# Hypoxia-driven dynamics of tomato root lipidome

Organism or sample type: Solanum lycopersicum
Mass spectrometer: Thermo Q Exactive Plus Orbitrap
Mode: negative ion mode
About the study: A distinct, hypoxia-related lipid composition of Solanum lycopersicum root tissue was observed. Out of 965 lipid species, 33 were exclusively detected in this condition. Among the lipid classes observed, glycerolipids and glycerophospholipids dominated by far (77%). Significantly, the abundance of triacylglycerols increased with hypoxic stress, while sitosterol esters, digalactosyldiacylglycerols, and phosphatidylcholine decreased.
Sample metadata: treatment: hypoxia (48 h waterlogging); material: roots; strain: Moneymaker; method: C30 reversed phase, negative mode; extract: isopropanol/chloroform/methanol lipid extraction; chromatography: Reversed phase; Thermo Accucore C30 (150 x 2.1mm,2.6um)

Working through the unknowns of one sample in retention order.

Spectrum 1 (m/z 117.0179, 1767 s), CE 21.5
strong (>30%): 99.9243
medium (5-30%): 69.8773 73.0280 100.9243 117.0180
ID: Likely inorganic or metal-containing ion. The spectrum may be mixed.

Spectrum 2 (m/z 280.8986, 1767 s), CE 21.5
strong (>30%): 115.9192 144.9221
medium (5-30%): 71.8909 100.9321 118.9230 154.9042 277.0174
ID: Likely inorganic or metal-containing ion.

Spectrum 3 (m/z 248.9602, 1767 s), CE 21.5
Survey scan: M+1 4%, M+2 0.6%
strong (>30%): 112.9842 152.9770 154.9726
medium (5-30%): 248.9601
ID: Likely inorganic or metal-containing ion.

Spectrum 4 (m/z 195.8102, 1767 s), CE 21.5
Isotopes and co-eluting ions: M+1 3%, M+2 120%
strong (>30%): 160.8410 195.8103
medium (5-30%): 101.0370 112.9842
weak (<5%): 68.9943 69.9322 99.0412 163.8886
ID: Likely inorganic or metal-containing ion.

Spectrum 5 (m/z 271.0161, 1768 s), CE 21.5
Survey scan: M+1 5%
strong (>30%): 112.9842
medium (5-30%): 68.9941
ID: Likely inorganic or metal-containing ion.

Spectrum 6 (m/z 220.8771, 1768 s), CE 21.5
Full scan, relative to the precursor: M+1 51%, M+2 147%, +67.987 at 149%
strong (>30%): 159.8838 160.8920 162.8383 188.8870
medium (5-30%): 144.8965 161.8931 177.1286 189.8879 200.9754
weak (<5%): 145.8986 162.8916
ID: Likely inorganic or metal-containing ion.

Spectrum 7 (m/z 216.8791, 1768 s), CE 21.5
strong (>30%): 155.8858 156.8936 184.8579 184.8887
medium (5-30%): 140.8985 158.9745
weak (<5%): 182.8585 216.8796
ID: Likely inorganic or metal-containing ion. The spectrum may be mixed.

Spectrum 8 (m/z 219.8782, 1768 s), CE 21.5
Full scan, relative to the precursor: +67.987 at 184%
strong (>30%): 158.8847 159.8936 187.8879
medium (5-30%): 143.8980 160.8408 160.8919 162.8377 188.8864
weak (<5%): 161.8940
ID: Likely inorganic or metal-containing ion.

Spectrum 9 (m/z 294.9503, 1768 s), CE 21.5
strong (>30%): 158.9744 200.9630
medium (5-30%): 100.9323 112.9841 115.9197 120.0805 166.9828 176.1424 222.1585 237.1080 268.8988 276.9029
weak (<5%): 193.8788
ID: Likely inorganic or metal-containing ion.

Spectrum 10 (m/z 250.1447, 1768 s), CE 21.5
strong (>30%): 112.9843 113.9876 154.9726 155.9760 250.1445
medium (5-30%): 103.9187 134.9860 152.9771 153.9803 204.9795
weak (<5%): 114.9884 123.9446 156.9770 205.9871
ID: Likely inorganic or metal-containing ion. The spectrum may be mixed.

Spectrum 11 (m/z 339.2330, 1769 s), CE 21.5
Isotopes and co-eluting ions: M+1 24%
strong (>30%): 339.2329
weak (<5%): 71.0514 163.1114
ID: Composition C23H31O2-; not identified further. A better scan would help confirm this.

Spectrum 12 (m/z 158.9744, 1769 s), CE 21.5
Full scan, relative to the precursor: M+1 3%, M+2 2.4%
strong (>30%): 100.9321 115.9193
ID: Likely inorganic or metal-containing ion.

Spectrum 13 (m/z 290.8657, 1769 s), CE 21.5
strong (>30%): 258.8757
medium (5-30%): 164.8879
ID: Likely inorganic or metal-containing ion. A better scan would help confirm this.

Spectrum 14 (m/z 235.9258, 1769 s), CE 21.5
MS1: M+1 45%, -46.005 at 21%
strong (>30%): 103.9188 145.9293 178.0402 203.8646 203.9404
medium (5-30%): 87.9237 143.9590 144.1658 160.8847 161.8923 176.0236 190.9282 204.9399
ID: Likely inorganic or metal-containing ion.

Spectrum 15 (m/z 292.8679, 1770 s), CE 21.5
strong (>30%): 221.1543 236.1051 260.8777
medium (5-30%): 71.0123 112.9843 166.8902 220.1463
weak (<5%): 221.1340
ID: Likely inorganic or metal-containing ion. A better scan would help confirm this. The spectrum may be mixed.

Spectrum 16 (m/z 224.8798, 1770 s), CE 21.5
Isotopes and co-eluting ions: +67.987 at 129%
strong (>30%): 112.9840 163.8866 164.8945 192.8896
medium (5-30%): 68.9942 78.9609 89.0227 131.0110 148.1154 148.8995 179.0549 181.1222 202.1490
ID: Likely inorganic or metal-containing ion.

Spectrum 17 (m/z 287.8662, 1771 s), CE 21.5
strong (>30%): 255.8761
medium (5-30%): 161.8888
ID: Likely inorganic or metal-containing ion. A better scan would help confirm this.

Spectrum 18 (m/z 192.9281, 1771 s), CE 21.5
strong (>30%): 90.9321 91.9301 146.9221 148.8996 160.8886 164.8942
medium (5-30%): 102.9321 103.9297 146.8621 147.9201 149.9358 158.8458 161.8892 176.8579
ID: Likely inorganic or metal-containing ion. The spectrum may be mixed.

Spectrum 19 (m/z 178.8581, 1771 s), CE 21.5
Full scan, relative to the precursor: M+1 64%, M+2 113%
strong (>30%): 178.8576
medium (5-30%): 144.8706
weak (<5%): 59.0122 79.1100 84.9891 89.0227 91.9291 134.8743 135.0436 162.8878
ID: Likely inorganic or metal-containing ion. A better scan would help confirm this.

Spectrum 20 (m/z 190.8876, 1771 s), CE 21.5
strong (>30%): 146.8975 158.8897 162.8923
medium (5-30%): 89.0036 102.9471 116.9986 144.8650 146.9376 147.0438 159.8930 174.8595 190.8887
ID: Likely inorganic or metal-containing ion. The spectrum may be mixed.

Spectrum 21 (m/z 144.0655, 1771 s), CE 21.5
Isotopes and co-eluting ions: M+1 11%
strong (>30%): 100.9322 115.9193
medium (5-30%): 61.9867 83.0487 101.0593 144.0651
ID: Likely inorganic or metal-containing ion.

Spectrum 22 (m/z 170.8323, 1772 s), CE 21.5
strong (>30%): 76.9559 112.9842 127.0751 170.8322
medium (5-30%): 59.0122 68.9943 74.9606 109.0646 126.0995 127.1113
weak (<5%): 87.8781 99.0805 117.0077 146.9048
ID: Likely inorganic or metal-containing ion. The spectrum may be mixed.

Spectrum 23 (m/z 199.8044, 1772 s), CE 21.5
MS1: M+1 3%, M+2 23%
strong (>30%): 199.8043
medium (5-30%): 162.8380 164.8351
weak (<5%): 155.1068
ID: Likely inorganic or metal-containing ion. A better scan would help confirm this.

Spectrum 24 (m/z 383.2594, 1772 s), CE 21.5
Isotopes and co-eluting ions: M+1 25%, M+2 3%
strong (>30%): 383.2593 [precursor]
weak (<5%): 163.1116 207.1382 [C13H19O2-] 337.2179 [C23H29O2- loss of C2H6O]
ID: C25H35O3-; most likely C25H36O3 as [M-H]-. No structure assigned. Likely class: Benzene and substituted derivatives.

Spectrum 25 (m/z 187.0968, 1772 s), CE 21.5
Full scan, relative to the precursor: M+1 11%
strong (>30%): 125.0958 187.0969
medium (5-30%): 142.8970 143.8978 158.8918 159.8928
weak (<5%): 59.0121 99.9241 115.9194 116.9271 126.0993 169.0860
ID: Likely inorganic or metal-containing ion. A better scan would help confirm this.

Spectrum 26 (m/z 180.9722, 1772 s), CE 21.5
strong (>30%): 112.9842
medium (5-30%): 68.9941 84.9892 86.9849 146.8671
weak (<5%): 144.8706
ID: Likely inorganic or metal-containing ion. The spectrum may be mixed.

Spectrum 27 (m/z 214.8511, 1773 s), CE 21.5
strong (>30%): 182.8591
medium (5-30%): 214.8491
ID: Likely inorganic or metal-containing ion. A better scan would help confirm this. The spectrum may be mixed.

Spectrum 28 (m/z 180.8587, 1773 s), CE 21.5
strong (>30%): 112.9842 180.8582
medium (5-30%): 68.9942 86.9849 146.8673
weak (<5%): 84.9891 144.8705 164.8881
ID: Likely inorganic or metal-containing ion. The spectrum may be mixed.

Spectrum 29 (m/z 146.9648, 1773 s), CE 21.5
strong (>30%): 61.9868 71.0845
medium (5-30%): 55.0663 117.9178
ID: Likely inorganic or metal-containing ion. A better scan would help confirm this.
